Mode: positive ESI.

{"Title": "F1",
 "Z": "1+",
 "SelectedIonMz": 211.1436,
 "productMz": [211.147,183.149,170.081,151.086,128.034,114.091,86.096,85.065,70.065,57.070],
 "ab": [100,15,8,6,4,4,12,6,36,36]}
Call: Precursor loses CO to 183.149. Formula candidates: C11H19N2O2+, score 0.87. Assuming C11H19N2O2+: assigned ions: 183.149 C10H19N2O+, 151.086 C8H11N2O+, 114.091 C6H12NO+, 86.096 C5H12N+, 85.065 C5H9O+, 70.065 C4H8N+, 57.070 C4H9+. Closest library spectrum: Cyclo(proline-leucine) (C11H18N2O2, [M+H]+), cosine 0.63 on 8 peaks; too weak to name it. Observed at 2.6 min.

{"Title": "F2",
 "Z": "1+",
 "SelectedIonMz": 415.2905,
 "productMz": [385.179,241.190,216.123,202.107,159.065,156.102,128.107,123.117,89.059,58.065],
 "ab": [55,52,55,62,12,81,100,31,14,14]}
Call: Fragments with one fitting formula: 159.065 C7H11O4+, 156.102 C8H14NO2+, 128.107 C7H14NO+, 123.117 C9H15+, 89.059 C4H9O2+, 58.065 C3H8N+. Formula candidates: C20H39N4O5+, score 0.45. Observed at 2.9 min.

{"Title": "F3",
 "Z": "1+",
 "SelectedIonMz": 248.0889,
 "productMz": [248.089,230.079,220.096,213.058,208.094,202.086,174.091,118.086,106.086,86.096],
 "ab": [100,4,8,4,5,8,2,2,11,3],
 "ion": ["precursor","","","","","","C11H12NO+ (loss of H3NaO3)","C5H12NO2+","C4H12NO2+","C5H12N+"]}
Call: C11H15NNaO4+; most likely C11H15NO4 as [M+Na]+. No structure assigned. Observed at 2.7 min.

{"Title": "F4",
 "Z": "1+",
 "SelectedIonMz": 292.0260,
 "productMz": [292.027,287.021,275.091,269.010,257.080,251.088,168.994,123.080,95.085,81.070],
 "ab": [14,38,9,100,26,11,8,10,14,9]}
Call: Probably not a sample metabolite as such: calcium adduct ion, CaC9H15NO5Cl+. Observed at 2.6 min.

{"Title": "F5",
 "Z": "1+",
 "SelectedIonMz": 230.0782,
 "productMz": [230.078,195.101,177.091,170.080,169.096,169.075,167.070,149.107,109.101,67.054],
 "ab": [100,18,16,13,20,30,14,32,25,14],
 "ion": ["precursor","","C11H13O2+ (loss of NNaO)","","","","C9H11O3+ (loss of C2H2NNa)","","C8H13+","C5H7+"]}
Call: C11H13NNaO3+; most likely C11H13NO3 as [M+Na]+. No structure assigned. Another ion of the same compound would help confirm this. Observed at 2.9 min.

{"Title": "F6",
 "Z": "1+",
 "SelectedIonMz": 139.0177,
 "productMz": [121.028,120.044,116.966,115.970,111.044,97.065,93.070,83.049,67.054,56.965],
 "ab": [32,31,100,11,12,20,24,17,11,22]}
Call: Unknown. Observed at 2.8 min.

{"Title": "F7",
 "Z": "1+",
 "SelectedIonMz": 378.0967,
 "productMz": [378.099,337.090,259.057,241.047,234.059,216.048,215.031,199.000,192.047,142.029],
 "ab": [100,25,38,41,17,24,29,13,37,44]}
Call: Formula candidates: C19H18F2NO3S+, score 0.18. Observed at 2.8 min.

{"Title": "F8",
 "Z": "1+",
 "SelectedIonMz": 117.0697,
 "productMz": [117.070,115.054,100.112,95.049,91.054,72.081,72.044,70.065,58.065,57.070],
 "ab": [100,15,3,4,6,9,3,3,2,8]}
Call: Fragments with one fitting formula: 115.054 C9H7+, 91.054 C7H7+. Observed at 2.7 min.

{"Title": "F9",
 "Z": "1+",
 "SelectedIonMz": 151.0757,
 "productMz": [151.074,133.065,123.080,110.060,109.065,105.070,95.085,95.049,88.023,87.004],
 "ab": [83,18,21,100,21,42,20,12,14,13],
 "ion": ["precursor","C9H9O+ (loss of H2O)","C8H11O+ (loss of CO)","","C7H9O+ (loss of C2H2O)","C8H9+ (loss of CH2O2)","C7H11+ (loss of C2O2)","C6H7O+ (loss of C3H4O)","",""]}
Call: Ion formula C9H11O2+; adduct and structure open. Observed at 2.7 min.

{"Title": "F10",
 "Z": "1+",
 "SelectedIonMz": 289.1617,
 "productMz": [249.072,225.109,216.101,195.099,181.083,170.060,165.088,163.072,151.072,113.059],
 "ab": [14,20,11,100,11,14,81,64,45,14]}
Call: C10H21N6O4+; most likely C10H20N6O4 as [M+H]+. No structure assigned. Observed at 2.9 min.

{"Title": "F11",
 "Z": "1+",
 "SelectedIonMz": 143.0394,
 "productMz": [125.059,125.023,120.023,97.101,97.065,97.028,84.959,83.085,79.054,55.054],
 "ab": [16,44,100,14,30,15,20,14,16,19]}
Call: Fragments with one fitting formula: 97.065 C6H9O+, 79.054 C6H7+. Observed at 2.7 min.

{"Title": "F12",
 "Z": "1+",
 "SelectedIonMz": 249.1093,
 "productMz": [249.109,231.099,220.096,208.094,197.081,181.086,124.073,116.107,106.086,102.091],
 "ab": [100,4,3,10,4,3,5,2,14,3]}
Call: Ion formula C12H18NaO4+; adduct and structure open. Another ion of the same compound would help confirm this. Observed at 2.7 min.

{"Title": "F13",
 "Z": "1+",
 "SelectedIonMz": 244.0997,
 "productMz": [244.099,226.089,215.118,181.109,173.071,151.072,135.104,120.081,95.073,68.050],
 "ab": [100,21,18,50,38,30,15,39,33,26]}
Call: Precursor loses H2O to 226.089. Fragments with one fitting formula: 120.081 C8H10N+, 68.050 C4H6N+. Observed at 2.8 min.

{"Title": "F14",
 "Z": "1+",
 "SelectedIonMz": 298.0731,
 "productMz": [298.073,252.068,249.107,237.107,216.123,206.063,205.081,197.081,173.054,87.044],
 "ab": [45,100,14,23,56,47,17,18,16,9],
 "ion": ["precursor","C12H14NO3S+ (loss of CH2O2)","","","","C11H12NOS+ (loss of C2H4O4)","","C10H13O4+","","C4H7O2+"]}
Call: C13H16NO5S+; most likely C13H15NO5S as [M+H]+. No structure assigned. Observed at 2.6 min.

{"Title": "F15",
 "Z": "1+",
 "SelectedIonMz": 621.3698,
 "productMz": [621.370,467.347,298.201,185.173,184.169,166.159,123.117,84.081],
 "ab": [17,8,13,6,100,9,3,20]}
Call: Fragments with one fitting formula: 166.159 C11H20N+, 84.081 C5H10N+. Observed at 2.8 min.

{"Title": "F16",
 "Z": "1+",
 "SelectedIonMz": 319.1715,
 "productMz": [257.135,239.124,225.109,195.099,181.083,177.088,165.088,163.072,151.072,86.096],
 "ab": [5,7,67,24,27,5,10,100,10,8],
 "ion": ["C9H17N6O3+ (loss of C2H6O2)","C9H15N6O2+ (loss of C2H8O3)","C8H13N6O2+ (loss of C3H10O3)","","","","C6H9N6+","C6H7N6+","","C5H12N+"]}
Call: [M+H]+ of C11H22N6O5; a weak lead is COCN(CO)c1nc(NCO)nc(N(COC)COC)n1 or something close to it. Observed at 2.9 min.
Ranked candidates for C11H22N6O5 [M+H]+: 30% COCN(CO)c1nc(NCO)nc(N(COC)COC)n1; 24% COCNc1nc(N(CO)COC)nc(N(CO)COC)n1; 46% something else

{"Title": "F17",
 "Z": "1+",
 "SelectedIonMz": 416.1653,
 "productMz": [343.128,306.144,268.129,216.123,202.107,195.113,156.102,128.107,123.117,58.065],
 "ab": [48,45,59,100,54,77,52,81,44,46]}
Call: Formula candidates: C17H26N3O9+, score 0.75. If right, neutral C17H25N3O9, [M+H]+. Assuming C17H26N3O9+: peaks explained: 306.144 C15H20N3O4+, 268.129 C12H18N3O4+, 216.123 C10H18NO4+, 202.107 C9H16NO4+, 195.113 C10H15N2O2+, 156.102 C8H14NO2+, 128.107 C7H14NO+, 123.117 C9H15+, 58.065 C3H8N+. Observed at 2.8 min.

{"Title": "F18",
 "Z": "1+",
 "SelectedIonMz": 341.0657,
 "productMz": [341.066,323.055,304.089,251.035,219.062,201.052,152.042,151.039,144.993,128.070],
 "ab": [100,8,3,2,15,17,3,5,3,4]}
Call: Precursor loses H2O to 323.055. Fragments with one fitting formula: 128.070 C6H10NO2+. Observed at 2.7 min.

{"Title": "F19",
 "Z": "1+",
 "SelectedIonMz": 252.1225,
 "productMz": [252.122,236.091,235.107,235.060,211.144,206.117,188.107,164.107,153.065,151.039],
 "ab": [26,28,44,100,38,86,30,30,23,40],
 "ion": ["precursor","C12H14NO4+ (loss of CH4)","","","","C12H16NO2+ (loss of CH2O2)","C12H14NO+ (loss of CH2O2 + H2O)","C10H14NO+ (loss of C3H4O3)","","C8H7O3+"]}
Call: C13H18NO4+; most likely C13H17NO4 as [M+H]+. No structure assigned. Observed at 2.8 min.

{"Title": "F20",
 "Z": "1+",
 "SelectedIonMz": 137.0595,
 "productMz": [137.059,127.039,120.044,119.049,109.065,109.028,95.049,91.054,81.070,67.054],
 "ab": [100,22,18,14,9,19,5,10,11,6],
 "ion": ["precursor","","","C8H7O+ (loss of H2O)","C7H9O+ (loss of CO)","C6H5O2+ (loss of C2H4)","C6H7O+ (loss of C2H2O)","C7H7+ (loss of CH2O2)","C6H9+ (loss of C2O2)","C5H7+ (loss of C3H2O2)"]}
Call: Ion formula C8H9O2+; adduct and structure open. Observed at 2.6 min.

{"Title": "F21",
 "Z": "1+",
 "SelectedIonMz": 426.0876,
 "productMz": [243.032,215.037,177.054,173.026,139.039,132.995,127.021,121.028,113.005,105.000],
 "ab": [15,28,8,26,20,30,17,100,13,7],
 "ion": ["C10H11O5S+","C9H11O4S+","C10H9O3+","C7H9O3S+","C7H7O3+","C4H5O3S+","C6H7OS+","C7H5O2+","C5H5OS+","C3H5O2S+"]}
Call: C15H24NO9S2+; most likely C15H20O9S2 as [M+NH4]+. No structure assigned. Observed at 2.9 min.

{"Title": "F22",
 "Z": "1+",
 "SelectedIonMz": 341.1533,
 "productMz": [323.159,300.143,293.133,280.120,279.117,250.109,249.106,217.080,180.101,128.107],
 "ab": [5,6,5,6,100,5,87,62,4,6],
 "ion": ["","","C10H18N6NaO3+ (loss of CH4O2)","","C9H16N6NaO3+ (loss of C2H6O2)","","C8H14N6NaO2+ (loss of C3H8O3)","C6H11N5O4+•","","C7H14NO+"]}
Call: C11H22N6NaO5+; most likely C11H22N6O5 as [M+Na]+. No structure assigned. Observed at 2.9 min.
Ranked candidates for C11H22N6O5 [M+Na]+: 20% COCNc1nc(N(CO)COC)nc(N(CO)COC)n1; 17% COCN(CO)c1nc(NCO)nc(N(COC)COC)n1; 63% something else

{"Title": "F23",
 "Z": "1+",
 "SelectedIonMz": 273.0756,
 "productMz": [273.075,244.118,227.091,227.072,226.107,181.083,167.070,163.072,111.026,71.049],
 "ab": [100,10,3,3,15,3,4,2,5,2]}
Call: Best ion formula, uncertain: C15H13O5+. This scan alone may not settle the call. Observed at 2.8 min.

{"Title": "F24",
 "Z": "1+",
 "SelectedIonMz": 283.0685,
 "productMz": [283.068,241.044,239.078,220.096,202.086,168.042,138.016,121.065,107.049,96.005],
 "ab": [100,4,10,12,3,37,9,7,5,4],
 "ion": ["precursor","","C12H12N2NaO2+ (loss of CO2)","","C12H12NO2+ (loss of CNNaO2)","C9H7NNaO+","C4H5NNaO3+","C8H9O+","C7H7O+","C2H3NNaO2+"]}
Call: Best ion formula, uncertain: C13H12N2NaO4+. Observed at 2.7 min.

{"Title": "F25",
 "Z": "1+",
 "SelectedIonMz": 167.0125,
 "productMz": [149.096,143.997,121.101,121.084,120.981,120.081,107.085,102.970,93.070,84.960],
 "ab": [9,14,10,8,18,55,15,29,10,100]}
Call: Probably not a sample metabolite as such: calcium adduct ion, CaC5H7N2O2+. This scan alone may not settle the call. Observed at 2.9 min.

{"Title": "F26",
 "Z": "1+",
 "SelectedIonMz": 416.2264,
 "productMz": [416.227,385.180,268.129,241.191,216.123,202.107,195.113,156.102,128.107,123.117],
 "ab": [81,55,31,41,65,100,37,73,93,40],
 "ion": ["precursor","","","","C10H18NO4+","C9H16NO4+","","C8H14NO2+","C7H14NO+","C9H15+"]}
Call: C20H34NO8+; most likely C20H33NO8 as [M+H]+. No structure assigned. This scan alone may not settle the call. Observed at 2.9 min.

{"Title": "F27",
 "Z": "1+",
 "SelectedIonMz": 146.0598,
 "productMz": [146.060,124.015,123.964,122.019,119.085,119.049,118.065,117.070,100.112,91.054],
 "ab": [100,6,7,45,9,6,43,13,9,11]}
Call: Best ion formula, uncertain: C9H8NO+. Observed at 2.7 min.

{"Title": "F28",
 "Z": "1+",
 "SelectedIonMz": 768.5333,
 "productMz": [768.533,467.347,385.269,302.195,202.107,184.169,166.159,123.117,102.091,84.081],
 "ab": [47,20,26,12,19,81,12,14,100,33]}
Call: Fragments with one fitting formula: 166.159 C11H20N+, 123.117 C9H15+, 102.091 C5H12NO+, 84.081 C5H10N+. Observed at 2.6 min.

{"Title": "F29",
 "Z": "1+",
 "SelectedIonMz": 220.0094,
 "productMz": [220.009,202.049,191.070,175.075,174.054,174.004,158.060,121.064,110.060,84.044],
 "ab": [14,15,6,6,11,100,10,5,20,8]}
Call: Precursor loses CH2O2 to 174.004. Formula candidates: C7H10NO3S2+, score 0.59. If right, neutral C7H9NO3S2, [M+H]+. Assuming C7H10NO3S2+: peaks explained: 174.004 C6H8NOS2+, 110.060 C6H8NO+, 84.044 C4H6NO+. Observed at 2.8 min.

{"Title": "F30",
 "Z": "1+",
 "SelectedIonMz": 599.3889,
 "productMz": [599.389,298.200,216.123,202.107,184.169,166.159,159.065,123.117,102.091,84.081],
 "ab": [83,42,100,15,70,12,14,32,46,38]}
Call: Formula candidates: C31H55N2O9+, score 0.62. Assuming C31H55N2O9+: assigned ions: 298.200 C16H28NO4+, 216.123 C10H18NO4+, 202.107 C9H16NO4+, 184.169 C11H22NO+, 166.159 C11H20N+, 159.065 C7H11O4+, 123.117 C9H15+, 102.091 C5H12NO+, 84.081 C5H10N+. Observed at 2.8 min.

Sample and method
Source: Alternaria
Instrument: Q Exactive
Run details: material: fungal culture extract; extract: ethyl acetate; time: 3 weeks; method: C18 reverse phase, positive ESI, Q Exactive
Data set: Chemical and Genetic Fungal Diversity
Keywords: LCMS, ALTERNARIA
